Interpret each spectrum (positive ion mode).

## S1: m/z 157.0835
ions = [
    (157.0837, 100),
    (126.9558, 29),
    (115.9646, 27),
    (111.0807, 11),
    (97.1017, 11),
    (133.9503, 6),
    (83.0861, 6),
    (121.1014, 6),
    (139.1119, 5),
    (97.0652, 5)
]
Formula: undetermined. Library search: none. Retention 173 s.

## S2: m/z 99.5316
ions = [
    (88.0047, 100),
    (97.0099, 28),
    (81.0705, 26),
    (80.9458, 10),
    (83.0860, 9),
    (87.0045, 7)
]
Formula: undetermined. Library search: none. Retention 176 s.

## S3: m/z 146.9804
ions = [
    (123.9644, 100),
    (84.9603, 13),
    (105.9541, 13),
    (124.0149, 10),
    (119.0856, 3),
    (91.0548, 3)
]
Likely inorganic or metal-containing ion. Retention 176 s.

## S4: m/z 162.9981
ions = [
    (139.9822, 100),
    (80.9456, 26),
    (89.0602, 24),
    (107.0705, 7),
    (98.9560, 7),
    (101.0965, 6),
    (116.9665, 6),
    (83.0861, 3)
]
Likely inorganic or metal-containing ion. Retention 172 s.

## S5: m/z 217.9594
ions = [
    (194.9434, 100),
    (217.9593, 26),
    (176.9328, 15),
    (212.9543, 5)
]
Likely inorganic or metal-containing ion. Retention 176 s.

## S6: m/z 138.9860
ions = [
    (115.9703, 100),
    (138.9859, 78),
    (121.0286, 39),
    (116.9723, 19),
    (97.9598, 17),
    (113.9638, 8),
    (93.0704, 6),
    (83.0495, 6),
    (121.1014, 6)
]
Formula: undetermined. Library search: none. Retention 172 s.

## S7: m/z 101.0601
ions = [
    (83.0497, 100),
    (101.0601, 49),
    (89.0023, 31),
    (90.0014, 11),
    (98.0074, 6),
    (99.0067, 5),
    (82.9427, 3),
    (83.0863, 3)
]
Likely formula C5H8O2 ([M+H]+, ion C5H9O2+). Retention 178 s.
Fragment ions: 83.0497: C5H7O+ (H2O lost); 101.0601: C5H9O2+ precursor
Chance of each structure for C5H8O2 [M+H]+: Glutaraldehyde, O=CCCCC=O, p=0.14; 3,3-Dimethylacrylic acid, CC(C)=CC(=O)O, p=0.03; other, p=0.83

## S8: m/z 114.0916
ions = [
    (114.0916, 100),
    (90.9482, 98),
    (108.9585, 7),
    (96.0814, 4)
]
Best ion formula, uncertain: C6H12NO+. Retention 170 s.

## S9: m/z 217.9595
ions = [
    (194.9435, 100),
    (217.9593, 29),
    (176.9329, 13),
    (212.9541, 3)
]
Likely inorganic or metal-containing ion. Retention 170 s.

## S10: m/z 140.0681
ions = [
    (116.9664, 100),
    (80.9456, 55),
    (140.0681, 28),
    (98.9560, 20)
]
Likely inorganic or metal-containing ion. This scan alone may not settle the call. Retention 169 s.

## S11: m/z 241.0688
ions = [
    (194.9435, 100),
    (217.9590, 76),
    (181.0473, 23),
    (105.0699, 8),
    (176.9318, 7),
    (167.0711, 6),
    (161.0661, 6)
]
Mass differences fit C2H4O2 to 181.0473. Low-mass fragments fit 105.0699 C8H9+. Formula: undetermined. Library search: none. Retention 177 s.

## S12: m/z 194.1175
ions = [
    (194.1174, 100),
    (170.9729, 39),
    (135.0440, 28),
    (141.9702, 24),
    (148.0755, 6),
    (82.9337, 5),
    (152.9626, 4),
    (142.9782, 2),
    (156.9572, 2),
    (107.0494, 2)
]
Ion formula C11H16NO2+; adduct and structure open. This scan alone may not settle the call. Retention 175 s.

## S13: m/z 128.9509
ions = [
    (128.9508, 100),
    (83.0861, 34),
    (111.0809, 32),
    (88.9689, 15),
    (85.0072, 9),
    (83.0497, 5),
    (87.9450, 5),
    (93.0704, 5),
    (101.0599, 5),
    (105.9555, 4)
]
Formula: undetermined. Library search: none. Retention 176 s.

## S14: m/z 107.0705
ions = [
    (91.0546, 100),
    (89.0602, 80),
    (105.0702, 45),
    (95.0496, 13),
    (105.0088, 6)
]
Best ion formula, uncertain: C4H11O3+. This scan alone may not settle the call. Retention 169 s.

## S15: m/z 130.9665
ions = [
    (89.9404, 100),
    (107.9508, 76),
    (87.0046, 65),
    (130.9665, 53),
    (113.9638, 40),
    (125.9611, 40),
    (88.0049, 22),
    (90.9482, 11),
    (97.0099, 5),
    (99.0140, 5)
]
Likely inorganic or metal-containing ion. Retention 177 s.

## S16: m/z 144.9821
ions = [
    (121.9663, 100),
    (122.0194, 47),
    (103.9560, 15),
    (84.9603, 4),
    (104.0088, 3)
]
Likely inorganic or metal-containing ion. Retention 167 s.

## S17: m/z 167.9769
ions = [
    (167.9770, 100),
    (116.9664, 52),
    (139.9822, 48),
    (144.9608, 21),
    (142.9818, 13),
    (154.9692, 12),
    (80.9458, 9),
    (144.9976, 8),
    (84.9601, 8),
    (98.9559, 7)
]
Likely inorganic or metal-containing ion. Retention 170 s.

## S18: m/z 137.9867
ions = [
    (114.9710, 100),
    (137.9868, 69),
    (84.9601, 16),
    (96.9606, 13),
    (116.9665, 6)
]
Likely inorganic or metal-containing ion. Retention 175 s.

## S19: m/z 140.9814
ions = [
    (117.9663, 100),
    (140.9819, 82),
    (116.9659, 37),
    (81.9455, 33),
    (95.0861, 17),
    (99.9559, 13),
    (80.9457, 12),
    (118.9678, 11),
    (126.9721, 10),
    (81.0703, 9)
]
Likely inorganic or metal-containing ion. Retention 177 s.

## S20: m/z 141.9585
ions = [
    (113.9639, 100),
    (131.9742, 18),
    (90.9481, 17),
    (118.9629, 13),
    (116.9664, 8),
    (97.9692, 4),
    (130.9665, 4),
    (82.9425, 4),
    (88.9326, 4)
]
Likely inorganic or metal-containing ion. Retention 177 s.

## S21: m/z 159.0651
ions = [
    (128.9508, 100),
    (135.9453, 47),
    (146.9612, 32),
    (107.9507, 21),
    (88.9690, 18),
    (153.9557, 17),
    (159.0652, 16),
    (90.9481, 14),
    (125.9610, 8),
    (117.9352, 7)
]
Best ion formula, uncertain: C7H11O4+. May be an in-source fragment. Much of the strong signal is not assigned to this ion. Retention 171 s.

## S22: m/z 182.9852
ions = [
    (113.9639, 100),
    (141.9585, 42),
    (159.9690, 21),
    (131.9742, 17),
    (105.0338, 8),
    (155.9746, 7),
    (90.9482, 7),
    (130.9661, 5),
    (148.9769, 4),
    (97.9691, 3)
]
Likely inorganic or metal-containing ion. Retention 167 s.

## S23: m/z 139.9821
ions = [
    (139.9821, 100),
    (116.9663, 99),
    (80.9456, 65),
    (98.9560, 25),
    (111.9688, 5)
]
Likely inorganic or metal-containing ion. Retention 177 s.

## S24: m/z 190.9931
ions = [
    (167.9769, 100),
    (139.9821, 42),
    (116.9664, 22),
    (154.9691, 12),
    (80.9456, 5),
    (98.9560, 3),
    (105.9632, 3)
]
Likely inorganic or metal-containing ion. Retention 174 s.

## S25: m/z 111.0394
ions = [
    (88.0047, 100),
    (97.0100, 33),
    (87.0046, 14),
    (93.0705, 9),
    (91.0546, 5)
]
Formula: undetermined. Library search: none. Retention 175 s.

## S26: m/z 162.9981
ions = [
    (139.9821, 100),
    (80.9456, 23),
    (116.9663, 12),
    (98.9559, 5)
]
Likely inorganic or metal-containing ion. Retention 166 s.

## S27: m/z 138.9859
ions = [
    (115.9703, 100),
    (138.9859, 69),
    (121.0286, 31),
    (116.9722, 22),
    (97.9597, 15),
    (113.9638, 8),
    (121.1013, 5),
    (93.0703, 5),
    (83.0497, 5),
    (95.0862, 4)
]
Formula: undetermined. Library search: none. Retention 178 s.

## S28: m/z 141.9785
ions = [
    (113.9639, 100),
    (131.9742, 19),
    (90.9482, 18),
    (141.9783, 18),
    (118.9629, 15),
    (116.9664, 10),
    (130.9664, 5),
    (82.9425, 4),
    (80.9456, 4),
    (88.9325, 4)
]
Likely inorganic or metal-containing ion. Retention 178 s.

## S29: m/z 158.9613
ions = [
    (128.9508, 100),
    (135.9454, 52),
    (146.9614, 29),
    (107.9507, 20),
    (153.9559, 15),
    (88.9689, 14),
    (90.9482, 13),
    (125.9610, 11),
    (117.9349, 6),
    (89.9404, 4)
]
Likely inorganic or metal-containing ion. Retention 173 s.

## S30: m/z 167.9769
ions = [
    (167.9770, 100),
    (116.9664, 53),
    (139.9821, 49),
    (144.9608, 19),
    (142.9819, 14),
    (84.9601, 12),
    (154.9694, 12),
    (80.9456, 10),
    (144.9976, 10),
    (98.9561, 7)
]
Likely inorganic or metal-containing ion. Retention 177 s.

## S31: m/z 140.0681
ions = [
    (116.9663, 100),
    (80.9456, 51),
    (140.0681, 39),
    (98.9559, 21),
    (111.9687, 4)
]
Likely inorganic or metal-containing ion. Retention 175 s.

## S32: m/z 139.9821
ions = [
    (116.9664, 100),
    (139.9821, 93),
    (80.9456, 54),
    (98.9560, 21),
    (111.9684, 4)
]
Likely inorganic or metal-containing ion. Retention 171 s.

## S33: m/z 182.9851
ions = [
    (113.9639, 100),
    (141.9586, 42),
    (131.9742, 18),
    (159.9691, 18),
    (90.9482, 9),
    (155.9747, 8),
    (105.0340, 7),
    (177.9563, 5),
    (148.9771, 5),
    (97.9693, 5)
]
Likely inorganic or metal-containing ion. Retention 173 s.

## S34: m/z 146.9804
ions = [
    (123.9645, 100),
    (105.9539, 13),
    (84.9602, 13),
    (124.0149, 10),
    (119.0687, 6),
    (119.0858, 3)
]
Likely inorganic or metal-containing ion. This scan alone may not settle the call. Retention 168 s.

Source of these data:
Source: Streptomyces albus
Mass spectrometer: Q Exactive
Preparation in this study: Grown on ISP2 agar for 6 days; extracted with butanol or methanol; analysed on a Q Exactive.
Medium: ISP2 agar
Strain: ATCC 21838
Time: 6 days
Data set: Streptomyces albus ATCC 21838
MassIVE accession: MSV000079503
